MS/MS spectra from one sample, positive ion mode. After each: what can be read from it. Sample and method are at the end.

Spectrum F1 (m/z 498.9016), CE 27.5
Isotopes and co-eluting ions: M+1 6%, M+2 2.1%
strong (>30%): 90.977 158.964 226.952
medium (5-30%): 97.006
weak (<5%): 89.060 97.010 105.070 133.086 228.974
Reads as salt cluster ion (C7H3O10F6Na6+). Observed at 17.5 min.

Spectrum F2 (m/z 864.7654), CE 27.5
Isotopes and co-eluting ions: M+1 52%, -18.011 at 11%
strong (>30%): 67.055 [C5H7+] 69.071 [C5H9+] 71.086 [C5H11+] 81.071 [C6H9+] 83.086 [C6H11+] 95.086 [C7H11+] 97.102 [C7H13+] 109.102 [C8H13+] 121.102 [C9H13+] 123.117 [C9H15+] 135.117 [C10H15+] 197.081 [C10H13O4+] 549.489 [C35H65O4+] 573.490 577.520 [C37H69O4+] 591.499 [C37H67O5+]
medium (5-30%): 85.102 [C6H13+] 97.006 111.117 [C8H15+] 137.133 [C10H17+] 149.133 [C11H17+] 217.195 [C16H25+] 313.274 547.474 [C35H63O4+] 551.505 [C35H67O4+] 565.484 [C35H65O5+] 575.504 [C37H67O4+] 593.515 [C37H69O5+]
Best ion formula, uncertain: C53H102NO7+. Observed at 17.5 min.

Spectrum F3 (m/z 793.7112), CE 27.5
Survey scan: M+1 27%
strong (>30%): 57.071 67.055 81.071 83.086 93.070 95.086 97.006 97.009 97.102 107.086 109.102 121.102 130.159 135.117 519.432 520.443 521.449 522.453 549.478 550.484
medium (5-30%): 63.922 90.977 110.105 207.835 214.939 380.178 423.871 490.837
Low-mass fragments fit 135.117 C10H15+, 130.159 C8H20N+, 121.102 C9H13+, 109.102 C8H13+, 107.086 C8H11+, 97.102 C7H13+, 95.086 C7H11+, 93.070 C7H9+, 83.086 C6H11+, 81.071 C6H9+, 67.055 C5H7+, 57.071 C4H9+. No formula scored well. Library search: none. Observed at 17.6 min.

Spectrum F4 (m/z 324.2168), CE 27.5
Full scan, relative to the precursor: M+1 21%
strong (>30%): 57.071 [C4H9+] 89.060 97.008 101.060 [C5H9O2+] 101.097 [C6H13O+] 149.023 [C8H5O3+]
medium (5-30%): 56.950 58.070 59.050 [C3H7O+] 62.983 64.900 80.948 84.108 87.045 [C4H7O2+] 97.005 103.076 [C5H11O2+] 115.076 [C6H11O2+] 120.004 133.086 149.117 [C7H17O3+] 209.081 [C11H13O4+] 228.973 290.047
[M+NH4]+ of C18H26O4; a weak lead is Dipentyl phthalate, CCCCCOC(=O)c1ccccc1C(=O)OCCCCC or something close to it. Observed at 17.5 min.

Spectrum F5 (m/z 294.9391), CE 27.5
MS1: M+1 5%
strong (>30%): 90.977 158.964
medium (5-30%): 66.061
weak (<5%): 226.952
Reads as inorganic or metal-containing ion. Observed at 17.5 min.

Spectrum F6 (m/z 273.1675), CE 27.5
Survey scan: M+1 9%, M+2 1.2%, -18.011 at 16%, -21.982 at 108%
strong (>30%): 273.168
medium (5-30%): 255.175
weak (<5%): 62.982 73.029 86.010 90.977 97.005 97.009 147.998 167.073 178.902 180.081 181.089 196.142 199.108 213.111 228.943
The ion is C12H26NaO5+. Another ion of the same compound would help confirm this. Observed at 17.6 min.

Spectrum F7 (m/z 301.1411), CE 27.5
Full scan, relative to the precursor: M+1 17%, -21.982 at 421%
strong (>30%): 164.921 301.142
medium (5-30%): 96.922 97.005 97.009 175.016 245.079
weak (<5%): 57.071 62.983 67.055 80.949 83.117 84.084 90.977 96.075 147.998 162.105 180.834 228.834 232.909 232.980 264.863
Best ion formula, uncertain: C16H22NaO4+. A better scan would help confirm this. Observed at 17.5 min.

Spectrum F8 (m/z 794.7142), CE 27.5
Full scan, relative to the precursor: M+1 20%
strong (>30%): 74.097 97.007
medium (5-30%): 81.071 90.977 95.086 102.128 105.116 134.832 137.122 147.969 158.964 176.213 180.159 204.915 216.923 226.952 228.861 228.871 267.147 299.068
Low-mass fragments fit 102.128 C6H16N+, 95.086 C7H11+, 81.071 C6H9+, 74.097 C4H12N+. No formula scored well. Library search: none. Observed at 17.5 min.

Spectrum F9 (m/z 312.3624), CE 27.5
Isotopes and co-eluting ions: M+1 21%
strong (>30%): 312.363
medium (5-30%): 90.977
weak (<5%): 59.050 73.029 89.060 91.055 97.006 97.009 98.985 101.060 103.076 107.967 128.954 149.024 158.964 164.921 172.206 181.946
Low-mass fragments fit 172.206 C11H26N+, 103.076 C5H11O2+, 101.060 C5H9O2+, 91.055 C7H7+, 89.060 C4H9O2+, 73.029 C3H5O2+, 59.050 C3H7O+. No formula scored well. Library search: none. Observed at 17.5 min.

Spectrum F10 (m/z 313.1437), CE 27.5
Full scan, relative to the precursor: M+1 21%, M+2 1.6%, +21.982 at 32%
strong (>30%): 91.055 [C7H7+]
medium (5-30%): 149.024 [C8H5O3+] 159.021 209.081 [C11H13O4+] 215.083 275.141
weak (<5%): 57.071 [C4H9+] 59.050 [C3H7O+] 191.071 [C11H11O3+] 219.079
[M+H]+ of C19H20O4; probably Benzyl butyl phthalate, CCCCOC(=O)c1ccccc1C(=O)OCc1ccccc1 or a near isomer. Observed at 17.6 min.
Ranked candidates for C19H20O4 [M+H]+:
  83% Benzyl butyl phthalate, CCCCOC(=O)c1ccccc1C(=O)OCc1ccccc1
  17% other

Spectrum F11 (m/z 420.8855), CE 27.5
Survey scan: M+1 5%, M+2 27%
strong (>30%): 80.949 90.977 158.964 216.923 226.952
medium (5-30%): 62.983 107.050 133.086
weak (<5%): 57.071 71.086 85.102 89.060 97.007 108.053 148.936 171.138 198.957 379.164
Reads as inorganic or metal-containing ion. Observed at 17.6 min.

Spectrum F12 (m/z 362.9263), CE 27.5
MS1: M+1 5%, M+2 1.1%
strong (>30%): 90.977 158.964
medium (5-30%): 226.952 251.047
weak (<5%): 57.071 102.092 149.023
Reads as salt cluster ion (C5H5O10Na6+). Observed at 17.5 min.

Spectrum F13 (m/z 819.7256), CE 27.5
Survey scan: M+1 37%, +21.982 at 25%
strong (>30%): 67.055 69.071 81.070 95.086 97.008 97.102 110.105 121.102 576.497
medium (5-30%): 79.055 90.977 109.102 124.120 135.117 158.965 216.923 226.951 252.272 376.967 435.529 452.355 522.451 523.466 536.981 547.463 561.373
Low-mass fragments fit 135.117 C10H15+, 121.102 C9H13+, 109.102 C8H13+, 97.102 C7H13+, 95.086 C7H11+, 81.070 C6H9+, 79.055 C6H7+, 69.071 C5H9+, 67.055 C5H7+. No formula scored well. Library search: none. Observed at 17.6 min.

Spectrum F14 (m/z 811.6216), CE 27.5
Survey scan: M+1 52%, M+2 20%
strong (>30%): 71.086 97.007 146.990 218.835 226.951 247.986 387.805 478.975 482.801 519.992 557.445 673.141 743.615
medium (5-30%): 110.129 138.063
The ion is C49H88KO6+. Another ion of the same compound would help confirm this. Some main peaks are unassigned, so the spectrum may be mixed. Observed at 17.5 min.

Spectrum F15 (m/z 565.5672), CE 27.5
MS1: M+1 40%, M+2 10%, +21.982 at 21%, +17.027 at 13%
strong (>30%): 282.279 [C18H36NO+] 310.311 [C20H40NO+]
medium (5-30%): 97.008 105.070 [C8H9+] 281.295 [C18H37N2+] 299.306 [C18H39N2O+] 309.327 [C20H41N2+] 327.337 [C20H43N2O+]
weak (<5%): 106.074 216.923 494.415 565.567 [precursor]
[M+H]+ of C36H72N2O2; probably N-[2-(hexadecanoylamino)ethyl]octadecanamide, CCCCCCCCCCCCCCCCCC(=O)NCCNC(=O)CCCCCCCCCCCCCCC or a near isomer. Class: Fatty Acyls. Observed at 17.6 min.
Ranked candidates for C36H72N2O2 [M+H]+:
  73% N-[2-(hexadecanoylamino)ethyl]octadecanamide, CCCCCCCCCCCCCCCCCC(=O)NCCNC(=O)CCCCCCCCCCCCCCC
  27% other

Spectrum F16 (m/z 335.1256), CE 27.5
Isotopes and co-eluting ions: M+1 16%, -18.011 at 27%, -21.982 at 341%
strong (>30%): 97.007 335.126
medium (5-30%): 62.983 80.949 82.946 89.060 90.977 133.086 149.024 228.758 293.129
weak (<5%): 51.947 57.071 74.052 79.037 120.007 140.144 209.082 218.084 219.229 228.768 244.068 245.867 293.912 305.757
The ion is C19H20NaO4+. Another ion of the same compound would help confirm this. Observed at 17.6 min.

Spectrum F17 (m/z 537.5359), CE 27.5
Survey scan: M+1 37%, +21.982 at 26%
strong (>30%): 281.295 [C18H37N2+] 282.279 [C18H36NO+] 299.306 [C18H39N2O+]
medium (5-30%): 299.062
weak (<5%): 97.009 167.056 300.063 416.039
[M+H]+ of C34H68N2O2; probably N-[2-(hexadecanoylamino)ethyl]hexadecanamide, CCCCCCCCCCCCCCCC(=O)NCCNC(=O)CCCCCCCCCCCCCCC or a near isomer. Class: Fatty Acyls. Observed at 17.5 min.
Ranked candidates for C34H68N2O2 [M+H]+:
  73% N-[2-(hexadecanoylamino)ethyl]hexadecanamide, CCCCCCCCCCCCCCCC(=O)NCCNC(=O)CCCCCCCCCCCCCCC
  4% 2-hexyl-N-[2-(2-hexyldecanoylamino)ethyl]decanamide, CCCCCCCCC(CCCCCC)C(=O)NCCNC(=O)C(CCCCCC)CCCCCCCC
  23% other

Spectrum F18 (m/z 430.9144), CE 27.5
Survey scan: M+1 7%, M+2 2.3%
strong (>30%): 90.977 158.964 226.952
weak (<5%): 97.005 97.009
Reads as salt cluster ion (C6H6O12Na7+). Observed at 17.6 min.

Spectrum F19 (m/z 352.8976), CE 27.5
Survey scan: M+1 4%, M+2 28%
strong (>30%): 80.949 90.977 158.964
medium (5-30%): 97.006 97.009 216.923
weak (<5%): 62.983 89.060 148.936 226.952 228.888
Reads as inorganic or metal-containing ion. Observed at 17.5 min.

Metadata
Species: Homo sapiens
Instrument: Thermo Q Exactive Orbitrap
Study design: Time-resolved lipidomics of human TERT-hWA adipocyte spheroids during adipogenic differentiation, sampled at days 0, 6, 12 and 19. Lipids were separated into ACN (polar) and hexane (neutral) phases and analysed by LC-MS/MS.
Run details: extract: hexane phase; strain: TERT-hWA; method: hexane phase; reversed phase C18; positive mode; material: Adipocyte spheroids; time: day 12; treatment: adipogenic differentiation cocktail
Data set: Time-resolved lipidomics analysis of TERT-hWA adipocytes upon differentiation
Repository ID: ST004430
